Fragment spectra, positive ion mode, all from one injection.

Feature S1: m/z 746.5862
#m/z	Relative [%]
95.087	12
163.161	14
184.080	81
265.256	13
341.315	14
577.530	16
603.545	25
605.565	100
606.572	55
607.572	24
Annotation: Mass differences fit C2H8NO4P to 605.565. RT 7.1 min.

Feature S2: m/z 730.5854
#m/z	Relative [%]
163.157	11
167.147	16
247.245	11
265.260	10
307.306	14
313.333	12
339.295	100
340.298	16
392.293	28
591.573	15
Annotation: No annotation. RT 7.3 min.

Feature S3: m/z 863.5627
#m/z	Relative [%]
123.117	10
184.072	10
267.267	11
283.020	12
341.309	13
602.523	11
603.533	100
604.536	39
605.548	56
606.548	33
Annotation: C45H84O13P+; most likely C45H83O13P as [M+H]+. No structure assigned. Class: Glycerophospholipids. RT 7.5 min.

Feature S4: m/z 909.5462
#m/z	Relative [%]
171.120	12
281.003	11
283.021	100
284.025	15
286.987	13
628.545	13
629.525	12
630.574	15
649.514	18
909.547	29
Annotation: C47H83NaO13P+; most likely C47H83O13P as [M+Na]+. No structure assigned. Class: Glycerophospholipids. RT 7.6 min.

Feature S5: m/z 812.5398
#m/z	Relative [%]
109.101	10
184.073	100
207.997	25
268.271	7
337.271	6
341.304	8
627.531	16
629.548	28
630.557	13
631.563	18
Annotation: C44H79NO10P+; most likely C44H78NO10P as [M+H]+. No structure assigned. Class: Glycerophospholipids. RT 7.7 min.

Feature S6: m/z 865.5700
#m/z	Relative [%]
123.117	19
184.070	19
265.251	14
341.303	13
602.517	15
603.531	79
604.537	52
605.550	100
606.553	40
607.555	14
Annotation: Low-mass fragments fit 123.117 C9H15+. RT 7.7 min.

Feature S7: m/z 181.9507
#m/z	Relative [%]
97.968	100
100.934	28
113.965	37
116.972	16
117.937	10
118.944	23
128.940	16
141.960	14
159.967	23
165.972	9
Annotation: Likely inorganic or metal-containing ion. RT 8.1 min.

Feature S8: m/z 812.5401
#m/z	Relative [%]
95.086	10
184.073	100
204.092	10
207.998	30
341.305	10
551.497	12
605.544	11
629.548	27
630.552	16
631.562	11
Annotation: C44H79NO10P+; most likely C44H78NO10P as [M+H]+. No structure assigned. Class: Glycerophospholipids. RT 10.3 min.

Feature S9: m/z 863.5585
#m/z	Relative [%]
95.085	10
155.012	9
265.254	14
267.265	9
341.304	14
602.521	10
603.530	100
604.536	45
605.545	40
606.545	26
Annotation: C45H84O13P+; most likely C45H83O13P as [M+H]+. No structure assigned. RT 10.3 min.

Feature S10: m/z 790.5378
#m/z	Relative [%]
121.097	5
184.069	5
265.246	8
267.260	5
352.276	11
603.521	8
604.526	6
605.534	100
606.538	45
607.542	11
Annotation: Ion formula probably C45H77NO8P+. The call may need more than this one scan. RT 10.4 min.

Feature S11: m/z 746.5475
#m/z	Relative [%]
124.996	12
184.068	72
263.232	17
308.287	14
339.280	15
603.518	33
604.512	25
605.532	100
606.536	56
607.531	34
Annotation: Mass differences fit C2H8NO4P to 605.532. RT 10.7 min.

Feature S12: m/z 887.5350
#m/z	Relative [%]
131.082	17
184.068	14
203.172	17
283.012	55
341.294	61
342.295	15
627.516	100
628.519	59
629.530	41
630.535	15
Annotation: Unknown. RT 10.8 min.

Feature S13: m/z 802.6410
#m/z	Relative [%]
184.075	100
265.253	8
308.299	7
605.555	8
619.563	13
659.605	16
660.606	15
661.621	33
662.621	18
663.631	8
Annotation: Mass differences fit C2H8NO4P to 661.621. RT 11.0 min.

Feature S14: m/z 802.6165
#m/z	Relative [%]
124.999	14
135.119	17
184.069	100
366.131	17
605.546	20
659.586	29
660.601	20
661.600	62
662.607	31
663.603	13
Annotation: Mass differences fit C2H8NO4P to 661.600. RT 11.5 min.

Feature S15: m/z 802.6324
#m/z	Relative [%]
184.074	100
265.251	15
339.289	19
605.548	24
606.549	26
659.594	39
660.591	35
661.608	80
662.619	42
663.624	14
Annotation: Fragment formulas: 662.619 C39H85NO4P+, 659.594 C43H79O4+, 184.074 C5H15NO4P+. Ion formula probably C45H89NO8P+. Class: Glycerophospholipids. RT 11.5 min.

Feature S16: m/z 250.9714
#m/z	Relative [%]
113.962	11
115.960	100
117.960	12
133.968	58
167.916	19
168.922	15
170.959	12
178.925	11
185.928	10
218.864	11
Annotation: Unassigned. RT 12.3 min.

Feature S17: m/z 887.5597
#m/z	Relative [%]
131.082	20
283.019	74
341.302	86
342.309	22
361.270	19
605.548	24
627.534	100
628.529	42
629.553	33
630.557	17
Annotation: Fragment formulas: 629.553 C41H73O4+, 627.534 C41H71O4+, 341.302 C21H41O3+, 283.019 C8H12O9P+. Likely the lipid PI 38:4 (C47H83O13P, [M+H]+). RT 14.2 min.

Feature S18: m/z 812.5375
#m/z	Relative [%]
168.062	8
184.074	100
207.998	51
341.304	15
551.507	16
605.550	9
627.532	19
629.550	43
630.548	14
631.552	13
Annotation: Assigned ions: 629.550 C41H73O4+, 627.532 C41H71O4+, 207.998 C5H7NO6P+. Likely the lipid PS 38:4 (C44H78NO10P, [M+H]+). RT 14.3 min.

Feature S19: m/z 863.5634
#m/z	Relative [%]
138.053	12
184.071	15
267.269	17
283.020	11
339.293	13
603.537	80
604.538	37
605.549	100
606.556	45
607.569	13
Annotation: Assigned ions: 607.569 C39H75O4+, 605.549 C39H73O4+, 603.537 C39H71O4+, 267.269 C18H35O+. C45H84O13P+; most likely C45H83O13P as [M+H]+. No structure assigned. RT 14.3 min.

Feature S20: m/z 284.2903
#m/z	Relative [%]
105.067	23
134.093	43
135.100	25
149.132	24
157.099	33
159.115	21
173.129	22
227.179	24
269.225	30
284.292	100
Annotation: Not annotated. RT 14.9 min.

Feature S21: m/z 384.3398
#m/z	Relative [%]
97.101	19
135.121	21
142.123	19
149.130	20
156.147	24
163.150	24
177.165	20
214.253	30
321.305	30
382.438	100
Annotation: Low-mass fragments fit 97.101 C7H13+. RT 14.9 min.

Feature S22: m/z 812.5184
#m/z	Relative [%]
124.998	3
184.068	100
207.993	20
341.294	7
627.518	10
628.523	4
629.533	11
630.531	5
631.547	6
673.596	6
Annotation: Ion formula probably C47H75NO8P+. Much of the strong signal is not assigned to this ion. RT 14.9 min.

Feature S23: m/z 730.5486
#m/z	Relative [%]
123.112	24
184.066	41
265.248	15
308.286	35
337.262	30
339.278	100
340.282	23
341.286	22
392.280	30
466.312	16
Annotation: Not annotated. RT 15.0 min.

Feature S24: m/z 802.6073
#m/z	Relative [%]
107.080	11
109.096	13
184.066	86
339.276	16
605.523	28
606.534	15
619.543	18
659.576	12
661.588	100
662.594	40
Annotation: Mass differences fit C2H8NO4P to 661.588. Low-mass fragments fit 107.080 C3H11N2O2+. RT 15.3 min.

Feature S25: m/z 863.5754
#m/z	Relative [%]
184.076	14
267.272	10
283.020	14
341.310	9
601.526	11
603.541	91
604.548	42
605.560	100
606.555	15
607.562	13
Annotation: Not annotated. RT 15.5 min.

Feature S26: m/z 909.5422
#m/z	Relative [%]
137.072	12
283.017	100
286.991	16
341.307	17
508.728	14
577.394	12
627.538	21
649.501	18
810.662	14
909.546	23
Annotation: Likely the lipid PI 38:4 (C47H83O13P, [M+Na]+). RT 15.6 min.

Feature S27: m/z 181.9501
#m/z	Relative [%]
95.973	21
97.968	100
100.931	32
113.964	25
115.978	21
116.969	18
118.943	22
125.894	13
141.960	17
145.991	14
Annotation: Likely inorganic or metal-containing ion. A better scan would help confirm this. RT 17.3 min.

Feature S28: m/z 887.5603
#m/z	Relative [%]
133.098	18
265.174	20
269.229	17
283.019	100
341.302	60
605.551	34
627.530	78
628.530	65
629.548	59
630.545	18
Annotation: C45H85NaO13P+; most likely C45H85O13P as [M+Na]+. No structure assigned. Class: Glycerophospholipids. RT 18.3 min.

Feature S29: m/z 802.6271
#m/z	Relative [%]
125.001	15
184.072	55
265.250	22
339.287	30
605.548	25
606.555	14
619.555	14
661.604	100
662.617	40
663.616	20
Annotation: Ion formula probably C45H89NO8P+. Class: Glycerophospholipids. RT 18.5 min.

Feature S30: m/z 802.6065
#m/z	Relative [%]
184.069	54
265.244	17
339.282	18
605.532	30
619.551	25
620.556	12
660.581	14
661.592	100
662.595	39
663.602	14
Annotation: Mass differences fit C2H8NO4P to 661.592. RT 18.5 min.

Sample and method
Instrument: maXis
Run type: blank
Method: aqueous extract, maXis
Dataset: Human dataset
Tags: Human, Gastrointestinal tract
Accession: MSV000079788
